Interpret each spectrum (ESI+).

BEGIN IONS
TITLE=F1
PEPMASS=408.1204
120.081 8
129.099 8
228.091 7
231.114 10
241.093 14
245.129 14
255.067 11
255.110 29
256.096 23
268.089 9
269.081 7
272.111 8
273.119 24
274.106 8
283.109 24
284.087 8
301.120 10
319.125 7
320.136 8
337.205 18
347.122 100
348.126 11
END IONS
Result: Ranked ion formulas (unconfirmed): C16H21F3N3O4S+, score 0.78; C18H22N3O6S+, score 0.21. If right, neutral C16H20F3N3O4S, [M+H]+. Assuming C16H21F3N3O4S+: assigned ions: 273.119 C13H16F3N2O+, 255.110 C13H14F3N2+, 241.093 C12H12F3N2+. Retention 2.9 min.

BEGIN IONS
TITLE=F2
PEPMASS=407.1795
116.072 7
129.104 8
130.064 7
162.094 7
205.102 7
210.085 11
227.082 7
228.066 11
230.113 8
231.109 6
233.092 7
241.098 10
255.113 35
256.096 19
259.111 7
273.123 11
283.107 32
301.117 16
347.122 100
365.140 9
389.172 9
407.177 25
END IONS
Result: Ranked ion formulas (unconfirmed): C20H27N2O7+, score 0.67. If right, neutral C20H26N2O7, [M+H]+. Assuming C20H27N2O7+: peaks explained: 389.172 C20H25N2O6+, 347.122 C17H19N2O6+, 301.117 C16H17N2O4+, 273.123 C15H17N2O3+, 259.111 C19H15O+, 256.096 C15H14NO3+, 255.113 C15H15N2O2+, 241.098 C14H13N2O2+, 233.092 C12H13N2O3+, 228.066 C13H10NO3+, 227.082 C13H11N2O2+, 205.102 C16H13+, 116.072 C5H10NO2+. Retention 2.9 min.

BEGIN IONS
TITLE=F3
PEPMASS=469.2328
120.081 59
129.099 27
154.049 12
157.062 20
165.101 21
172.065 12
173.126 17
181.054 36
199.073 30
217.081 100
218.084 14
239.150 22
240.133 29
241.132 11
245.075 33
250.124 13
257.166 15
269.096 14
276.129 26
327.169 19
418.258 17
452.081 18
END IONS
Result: By mass alone: 120.081 C8H10N+. Commonly read as 120.081 (phenylalanine immonium), though other structures fit. Retention 3.1 min.

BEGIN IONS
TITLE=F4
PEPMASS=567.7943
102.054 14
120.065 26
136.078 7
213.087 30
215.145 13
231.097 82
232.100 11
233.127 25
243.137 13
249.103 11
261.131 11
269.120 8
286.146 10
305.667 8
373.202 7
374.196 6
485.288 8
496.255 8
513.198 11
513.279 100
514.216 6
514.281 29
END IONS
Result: By mass alone: 120.065 C4H10NO3+, 102.054 C4H8NO2+. Retention 3.4 min.

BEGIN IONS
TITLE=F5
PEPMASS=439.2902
110.070 9 C5H8N3+
116.070 24 C5H10NO2+
129.099 38
142.122 6 C8H16NO+
167.085 6 C13H11+
183.149 100 C10H19N2O+
184.153 33
211.105 11
211.144 71 C11H19N2O2+
212.125 6 C6H18N3O5+
212.144 15 C15H18N+
228.099 6
243.131 7
253.161 7
256.098 23
274.043 8
283.087 8
283.114 7
284.098 9
324.220 13
326.198 8
327.169 6
END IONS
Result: Best ion formula, uncertain: C22H39N4O5+. Estimated probability 0.54. Retention 3.4 min.

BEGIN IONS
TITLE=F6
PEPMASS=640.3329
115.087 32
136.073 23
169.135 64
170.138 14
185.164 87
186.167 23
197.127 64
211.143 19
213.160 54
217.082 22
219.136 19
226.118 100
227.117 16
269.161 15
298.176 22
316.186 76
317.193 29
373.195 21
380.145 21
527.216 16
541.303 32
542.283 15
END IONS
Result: By mass alone: 169.135 C9H17N2O+, 115.087 C5H11N2O+. Retention 3.7 min.

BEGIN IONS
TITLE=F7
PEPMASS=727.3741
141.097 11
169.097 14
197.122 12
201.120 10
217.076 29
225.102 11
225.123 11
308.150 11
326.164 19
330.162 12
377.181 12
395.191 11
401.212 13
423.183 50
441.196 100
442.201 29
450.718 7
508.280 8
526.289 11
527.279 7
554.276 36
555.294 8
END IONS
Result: No confident match or formula. Retention 3.7 min.

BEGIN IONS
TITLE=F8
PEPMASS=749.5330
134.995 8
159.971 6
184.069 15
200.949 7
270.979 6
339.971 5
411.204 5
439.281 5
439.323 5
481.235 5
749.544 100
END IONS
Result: Best ion formula, uncertain: C40H78O10P+. Another ion of the same compound would help confirm this. Retention 7.7 min.

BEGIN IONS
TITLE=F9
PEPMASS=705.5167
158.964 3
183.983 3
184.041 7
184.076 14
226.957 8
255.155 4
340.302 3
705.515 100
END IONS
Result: Best ion formula, uncertain: C37H74N2O8P+. Retention 7.8 min.

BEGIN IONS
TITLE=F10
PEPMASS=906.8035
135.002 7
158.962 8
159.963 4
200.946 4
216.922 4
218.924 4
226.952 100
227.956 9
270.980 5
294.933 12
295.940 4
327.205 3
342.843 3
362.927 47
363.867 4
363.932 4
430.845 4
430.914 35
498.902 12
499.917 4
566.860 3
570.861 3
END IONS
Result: Probably not a sample metabolite as such: salt cluster ion, C13H13O26Na14+. Estimated probability 0.90. Retention 10.1 min.

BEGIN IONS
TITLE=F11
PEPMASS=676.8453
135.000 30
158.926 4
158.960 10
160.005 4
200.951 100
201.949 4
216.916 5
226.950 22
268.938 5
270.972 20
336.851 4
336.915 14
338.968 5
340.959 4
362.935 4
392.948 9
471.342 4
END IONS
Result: Likely inorganic or metal-containing ion. Estimated probability 0.80. Retention 10.3 min.

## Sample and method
Source given for the study: animalia
Mass spectrometer: maXis
Preparation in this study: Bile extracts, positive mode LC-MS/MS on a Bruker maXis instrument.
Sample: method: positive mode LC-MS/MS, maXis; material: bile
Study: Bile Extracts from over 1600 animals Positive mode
